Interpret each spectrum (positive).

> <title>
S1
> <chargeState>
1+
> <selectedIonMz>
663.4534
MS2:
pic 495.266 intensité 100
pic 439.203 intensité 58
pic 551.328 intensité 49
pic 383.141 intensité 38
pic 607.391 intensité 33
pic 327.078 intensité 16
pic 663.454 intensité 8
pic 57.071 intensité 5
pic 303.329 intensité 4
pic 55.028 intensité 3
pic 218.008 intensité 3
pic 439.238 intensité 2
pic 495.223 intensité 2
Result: Composition C42H64O4P+; not identified further. This scan alone may not settle the call. RT = 14.0 min

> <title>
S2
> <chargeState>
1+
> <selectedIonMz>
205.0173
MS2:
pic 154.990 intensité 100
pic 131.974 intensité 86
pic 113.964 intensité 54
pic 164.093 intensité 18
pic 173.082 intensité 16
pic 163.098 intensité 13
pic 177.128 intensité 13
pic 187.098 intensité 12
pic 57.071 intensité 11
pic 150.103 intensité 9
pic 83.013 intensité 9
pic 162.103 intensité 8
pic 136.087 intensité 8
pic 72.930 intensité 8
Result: Probably not a sample metabolite as such: iron adduct ion, FeC7H9N4+. RT = 14.7 min

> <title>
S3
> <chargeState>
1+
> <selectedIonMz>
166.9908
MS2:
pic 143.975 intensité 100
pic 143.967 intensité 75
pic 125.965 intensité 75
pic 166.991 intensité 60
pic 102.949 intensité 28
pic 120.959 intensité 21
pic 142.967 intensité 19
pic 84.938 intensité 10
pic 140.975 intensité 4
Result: Likely inorganic or metal-containing ion. RT = 16.0 min

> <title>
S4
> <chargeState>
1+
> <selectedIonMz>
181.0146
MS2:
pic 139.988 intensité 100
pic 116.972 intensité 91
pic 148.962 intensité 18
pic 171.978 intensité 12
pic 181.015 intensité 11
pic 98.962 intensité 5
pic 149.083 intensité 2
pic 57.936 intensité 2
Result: Likely inorganic or metal-containing ion. RT = 15.7 min

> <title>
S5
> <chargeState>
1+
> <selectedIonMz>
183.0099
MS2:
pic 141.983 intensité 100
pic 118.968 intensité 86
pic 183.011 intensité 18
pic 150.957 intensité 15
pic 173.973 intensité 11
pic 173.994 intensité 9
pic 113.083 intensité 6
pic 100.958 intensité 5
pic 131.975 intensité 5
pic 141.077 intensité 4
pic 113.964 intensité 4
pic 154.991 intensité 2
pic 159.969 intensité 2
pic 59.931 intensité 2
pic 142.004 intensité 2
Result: Likely inorganic or metal-containing ion. RT = 15.6 min

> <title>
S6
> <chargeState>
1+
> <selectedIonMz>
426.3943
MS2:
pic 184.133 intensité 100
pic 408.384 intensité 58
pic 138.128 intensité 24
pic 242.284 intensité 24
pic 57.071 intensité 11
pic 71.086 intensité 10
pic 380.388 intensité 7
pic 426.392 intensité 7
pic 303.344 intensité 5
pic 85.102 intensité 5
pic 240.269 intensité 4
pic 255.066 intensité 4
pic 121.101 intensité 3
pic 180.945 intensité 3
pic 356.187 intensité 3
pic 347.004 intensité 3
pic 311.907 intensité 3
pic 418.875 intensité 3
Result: C26H52NO3+; most likely C26H51NO3 as [M+H]+. No structure assigned. RT = 14.1 min.
Fragment ions: 57.071: C4H9+; 71.086: C5H11+; 85.102: C6H13+; 138.128: C9H16N+; 184.133: C10H18NO2+; 408.384: C26H50NO2+ loss of H2O; 426.392: C26H52NO3+ precursor
Chance of each structure for C26H51NO3 [M+H]+: CCCCCCCCCCCCCCCCNC(=O)CCCCCCCCC(=O)O (in silico), p=0.20; not listed, p=0.80

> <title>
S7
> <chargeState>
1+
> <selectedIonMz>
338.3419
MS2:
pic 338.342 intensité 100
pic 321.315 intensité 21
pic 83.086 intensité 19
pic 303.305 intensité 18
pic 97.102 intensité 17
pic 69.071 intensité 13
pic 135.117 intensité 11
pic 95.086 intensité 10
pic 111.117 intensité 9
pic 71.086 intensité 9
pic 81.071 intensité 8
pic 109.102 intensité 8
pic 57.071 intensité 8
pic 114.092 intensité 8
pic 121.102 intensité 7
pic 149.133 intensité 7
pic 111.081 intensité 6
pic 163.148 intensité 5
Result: Composition C22H44NO+; not identified further. RT = 13.9 min.
Fragment ions: 57.071: C4H9+; 69.071: C5H9+; 71.086: C5H11+; 81.071: C6H9+; 83.086: C6H11+; 95.086: C7H11+; 97.102: C7H13+; 109.102: C8H13+; 111.081: C7H11O+; 111.117: C8H15+; 114.092: C6H12NO+; 121.102: C9H13+; 135.117: C10H15+; 149.133: C11H17+; 163.148: C12H19+; 303.305: C22H39+ loss of H2O + NH3; 338.342: C22H44NO+ precursor

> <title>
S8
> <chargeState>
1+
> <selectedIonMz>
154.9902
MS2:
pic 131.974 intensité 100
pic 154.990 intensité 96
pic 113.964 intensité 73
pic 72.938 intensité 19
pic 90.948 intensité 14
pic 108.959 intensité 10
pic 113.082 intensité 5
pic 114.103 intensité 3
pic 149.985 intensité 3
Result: Likely inorganic or metal-containing ion. RT = 14.2 min

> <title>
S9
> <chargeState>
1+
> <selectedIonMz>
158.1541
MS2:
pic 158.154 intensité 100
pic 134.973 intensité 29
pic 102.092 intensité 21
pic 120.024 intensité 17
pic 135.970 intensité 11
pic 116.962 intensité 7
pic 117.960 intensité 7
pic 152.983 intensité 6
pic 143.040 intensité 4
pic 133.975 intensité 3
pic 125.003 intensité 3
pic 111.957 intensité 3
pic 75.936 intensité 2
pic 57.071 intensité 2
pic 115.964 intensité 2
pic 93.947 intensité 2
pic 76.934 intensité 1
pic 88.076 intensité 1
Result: C9H20NO+; most likely C9H19NO as [M+H]+. No structure assigned. RT = 16.5 min

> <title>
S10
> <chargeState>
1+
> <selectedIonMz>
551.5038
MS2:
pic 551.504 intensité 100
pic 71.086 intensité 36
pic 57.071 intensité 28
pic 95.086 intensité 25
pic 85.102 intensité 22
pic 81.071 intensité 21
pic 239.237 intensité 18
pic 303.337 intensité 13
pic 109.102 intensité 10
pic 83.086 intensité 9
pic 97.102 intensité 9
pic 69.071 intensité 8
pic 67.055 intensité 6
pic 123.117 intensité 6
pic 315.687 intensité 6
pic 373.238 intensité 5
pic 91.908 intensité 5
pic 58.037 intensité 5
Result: Tentative composition C35H67O4+. RT = 16.0 min.
Fragment ions: 57.071: C4H9+; 67.055: C5H7+; 69.071: C5H9+; 71.086: C5H11+; 81.071: C6H9+; 83.086: C6H11+; 85.102: C6H13+; 95.086: C7H11+; 97.102: C7H13+; 109.102: C8H13+; 123.117: C9H15+; 551.504: C35H67O4+ precursor

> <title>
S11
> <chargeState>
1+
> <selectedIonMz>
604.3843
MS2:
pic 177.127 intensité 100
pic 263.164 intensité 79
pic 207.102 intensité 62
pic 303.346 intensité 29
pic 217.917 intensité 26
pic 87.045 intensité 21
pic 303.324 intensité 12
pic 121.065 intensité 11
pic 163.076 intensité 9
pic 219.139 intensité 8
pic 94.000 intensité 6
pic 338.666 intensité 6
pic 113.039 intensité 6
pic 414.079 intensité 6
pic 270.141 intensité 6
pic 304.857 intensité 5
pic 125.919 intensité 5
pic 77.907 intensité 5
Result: Likely Cc1cc(CCC(=O)OCCOCCOCCOC(=O)CCc2cc(C)c(O)c(C(C)(C)C)c2)cc(C(C)(C)C)c1O (C34H50O8, [M+NH4]+). Likely class: Benzene and substituted derivatives. RT = 14.1 min.
Fragment ions: 87.045: C4H7O2+; 113.039: C9H5+; 121.065: C8H9O+; 163.076: C10H11O2+; 177.127: C12H17O+ (piece *Cc1cc(C)c(O)c(C(C)(C)C)c1); 207.102: C12H15O3+; 219.139: C14H19O2+ (piece *C(=O)CCc1cc(C)c(O)c(C(C)(C)C)c1); 263.164: C16H23O3+ (piece *CCOC(=O)CCc1cc(C)c(O)c(C(C)(C)C)c1)
Chance of each structure for C34H50O8 [M+NH4]+: Cc1cc(CCC(=O)OCCOCCOCCOC(=O)CCc2cc(C)c(O)c(C(C)(C)C)c2)cc(C(C)(C)C)c1O, p=0.81; not listed, p=0.19

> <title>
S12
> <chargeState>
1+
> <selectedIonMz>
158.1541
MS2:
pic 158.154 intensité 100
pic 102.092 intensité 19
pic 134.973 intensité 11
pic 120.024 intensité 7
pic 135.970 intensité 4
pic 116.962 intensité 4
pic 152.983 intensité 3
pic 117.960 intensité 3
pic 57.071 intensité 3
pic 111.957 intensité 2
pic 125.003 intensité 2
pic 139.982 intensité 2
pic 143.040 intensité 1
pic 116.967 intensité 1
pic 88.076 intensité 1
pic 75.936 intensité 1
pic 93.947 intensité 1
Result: C9H20NO+; most likely C9H19NO as [M+H]+. No structure assigned. RT = 16.8 min

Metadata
Mass spectrometer: Orbitrap QExactive HF
Preparation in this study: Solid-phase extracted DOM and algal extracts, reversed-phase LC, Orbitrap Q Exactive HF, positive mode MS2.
Run type: pooled QC
Title: DOM Interlab-LCMS 2021 - lab15
